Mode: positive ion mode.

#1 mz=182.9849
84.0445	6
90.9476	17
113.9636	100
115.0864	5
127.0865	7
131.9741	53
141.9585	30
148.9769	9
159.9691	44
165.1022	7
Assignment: Reads as iron adduct ion (FeC5H7N2O2+). It comes off at 0.8 min.

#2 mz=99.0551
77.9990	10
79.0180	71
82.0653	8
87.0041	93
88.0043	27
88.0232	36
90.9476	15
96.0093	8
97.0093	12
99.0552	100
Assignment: Ion formula C4H7N2O+; adduct and structure open. A better scan would help confirm this. Some main peaks are unassigned, so the spectrum may be mixed. It comes off at 0.8 min.

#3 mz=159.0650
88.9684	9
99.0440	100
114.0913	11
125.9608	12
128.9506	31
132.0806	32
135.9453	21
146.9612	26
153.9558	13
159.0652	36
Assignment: Ion formula probably C7H11O4+. It comes off at 0.8 min.

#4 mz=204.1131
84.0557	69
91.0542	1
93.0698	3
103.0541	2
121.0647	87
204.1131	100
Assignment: Ion C11H14N3O+, likely [M+H]+ of C11H13N3O; structure open. It comes off at 0.9 min.
Fragment ions: m/z 84.0557 C3H6N3+ (loss of C8H8O) | m/z 121.0647 C8H9O+ (loss of C3H5N3) | m/z 204.1131 precursor

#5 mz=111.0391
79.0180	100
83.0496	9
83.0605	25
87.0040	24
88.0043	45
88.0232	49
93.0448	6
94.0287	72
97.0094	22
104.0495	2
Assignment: Unassigned. It comes off at 0.9 min.

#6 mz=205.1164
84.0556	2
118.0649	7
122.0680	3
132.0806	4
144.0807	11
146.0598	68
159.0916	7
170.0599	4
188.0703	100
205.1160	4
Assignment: Ion formula probably C11H14N3O+. What was isolated is the M+1 isotope of that ion. It comes off at 1.0 min.

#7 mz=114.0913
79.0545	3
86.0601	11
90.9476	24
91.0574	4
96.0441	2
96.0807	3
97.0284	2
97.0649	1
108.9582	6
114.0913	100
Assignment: Ion formula C6H12NO+; adduct and structure open. It comes off at 1.1 min.

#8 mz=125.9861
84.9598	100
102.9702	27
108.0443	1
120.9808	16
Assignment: Reads as calcium adduct ion (CaC3H4NO2+). It comes off at 1.1 min.

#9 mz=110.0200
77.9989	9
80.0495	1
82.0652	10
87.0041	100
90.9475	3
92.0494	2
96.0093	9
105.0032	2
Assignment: Reads as magnesium adduct ion (MgC2H4N3O+). A better scan would help confirm this. It comes off at 1.1 min.

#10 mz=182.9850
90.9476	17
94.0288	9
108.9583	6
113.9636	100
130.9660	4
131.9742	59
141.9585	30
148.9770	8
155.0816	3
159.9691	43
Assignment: Reads as iron adduct ion (FeC5H7N2O2+). It comes off at 1.2 min.

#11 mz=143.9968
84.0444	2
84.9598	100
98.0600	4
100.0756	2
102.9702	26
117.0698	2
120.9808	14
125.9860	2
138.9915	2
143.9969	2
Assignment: Reads as calcium adduct ion (CaC3H6NO3+). It comes off at 1.2 min.

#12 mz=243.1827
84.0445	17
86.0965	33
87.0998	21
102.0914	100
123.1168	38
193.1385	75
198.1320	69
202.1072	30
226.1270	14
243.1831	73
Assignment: Small ions: 123.1168 C9H15+, 102.0914 C5H12NO+, 86.0965 C5H12N+, 84.0445 C4H6NO+. Commonly read as 86.0965 (leucine or isoleucine immonium), 84.0445 (glutamate or glutamine fragment), though other structures fit. It comes off at 1.2 min.

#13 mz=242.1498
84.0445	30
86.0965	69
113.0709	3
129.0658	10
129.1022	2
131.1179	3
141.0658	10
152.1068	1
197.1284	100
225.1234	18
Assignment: [M+H]+ of C11H19N3O3; a weak lead is CC(C)CC1NC(=O)C(CCC(N)=O)NC1=O or something close to it. Class: Carboxylic acids and derivatives. It comes off at 1.3 min.
Candidates for C11H19N3O3 [M+H]+, with the chance of each: CC(C)CC1NC(=O)C(CCC(N)=O)NC1=O: 0.63 | 3-(5-butan-2-yl-3,6-dioxopiperazin-2-yl)propanamide, CCC(C)C1NC(=O)C(CCC(N)=O)NC1=O (in silico): 0.03 | none of these: 0.34
Fragment ions: m/z 84.0445 C4H6NO+ (loss of C7H14N2O2) | m/z 86.0965 C5H12N+ (loss of C6H8N2O3) | m/z 129.0658 C5H9N2O2+ (loss of C6H11NO) | m/z 141.0658 C6H9N2O2+ (loss of C5H11NO) | m/z 197.1284 C10H17N2O2+ (loss of CH3NO) | m/z 225.1234 C11H17N2O3+ (loss of NH3)

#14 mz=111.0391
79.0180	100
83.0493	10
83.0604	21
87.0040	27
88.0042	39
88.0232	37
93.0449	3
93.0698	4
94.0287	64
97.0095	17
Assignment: Unassigned. It comes off at 1.3 min.

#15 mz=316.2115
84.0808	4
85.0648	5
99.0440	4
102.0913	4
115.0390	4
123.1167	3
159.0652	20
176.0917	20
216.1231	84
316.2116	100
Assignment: Tentatively COC(=O)CCC(=O)OCCN1C(C)(C)CC(O)CC1(C)C (C16H29NO5, [M+H]+). It comes off at 1.3 min.
Candidates for C16H29NO5 [M+H]+, with the chance of each: COC(=O)CCC(=O)OCCN1C(C)(C)CC(O)CC1(C)C: 0.66 | C=C(CC(=O)OC)OOCCN1C(C)(C)CC(O)CC1(C)C: 0.06 | COC(=O)CCC(=O)OCCN1C(C)(C)CCC(O)C1(C)C: 0.03 | none of these: 0.25
Fragment ions: m/z 84.0808 C5H10N+ | m/z 85.0648 C5H9O+ | m/z 99.0440 C5H7O2+ | m/z 102.0913 C5H12NO+ | m/z 115.0390 C5H7O3+ | m/z 159.0652 C7H11O4+ (loss of C9H19NO) | m/z 176.0917 C7H14NO4+ (loss of C9H16O) | m/z 216.1231 C10H18NO4+ (loss of C6H12O) | m/z 316.2116 precursor

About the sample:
Organism: Homo sapiens
Instrument: Q Exactive
Study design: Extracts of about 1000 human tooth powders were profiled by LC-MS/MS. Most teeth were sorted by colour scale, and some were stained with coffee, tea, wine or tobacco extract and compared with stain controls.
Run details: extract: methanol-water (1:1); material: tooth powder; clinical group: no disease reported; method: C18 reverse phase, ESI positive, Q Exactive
Dataset: phase2 1000 teeth
Repository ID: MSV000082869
